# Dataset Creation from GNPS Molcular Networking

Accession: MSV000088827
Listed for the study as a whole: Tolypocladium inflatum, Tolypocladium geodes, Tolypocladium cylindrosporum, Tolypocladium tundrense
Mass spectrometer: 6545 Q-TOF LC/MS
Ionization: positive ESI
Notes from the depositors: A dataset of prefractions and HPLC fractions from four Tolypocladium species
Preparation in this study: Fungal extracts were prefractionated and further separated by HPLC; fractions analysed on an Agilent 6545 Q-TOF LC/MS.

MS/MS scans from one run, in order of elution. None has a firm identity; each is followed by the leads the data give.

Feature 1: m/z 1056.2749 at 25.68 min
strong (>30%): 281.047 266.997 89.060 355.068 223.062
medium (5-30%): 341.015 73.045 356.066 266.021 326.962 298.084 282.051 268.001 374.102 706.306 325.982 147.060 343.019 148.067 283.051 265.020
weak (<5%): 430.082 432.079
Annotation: Reads as siloxane background ion. Estimated probability 0.95.

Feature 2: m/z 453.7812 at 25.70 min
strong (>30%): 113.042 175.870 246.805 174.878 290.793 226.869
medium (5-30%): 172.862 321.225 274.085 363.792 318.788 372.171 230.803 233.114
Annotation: Reads as inorganic or metal-containing ion. Estimated probability 0.65.

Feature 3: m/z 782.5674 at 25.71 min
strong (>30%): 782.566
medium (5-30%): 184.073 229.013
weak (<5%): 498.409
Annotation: Likely formula C44H80NO8P ([M+H]+, ion C44H81NO8P+). Class: Glycerophospholipids. Estimated probability 0.91.
Annotated peaks: 184.073 C5H15NO4P+; 498.409 C29H57NO3P+; 782.566 precursor
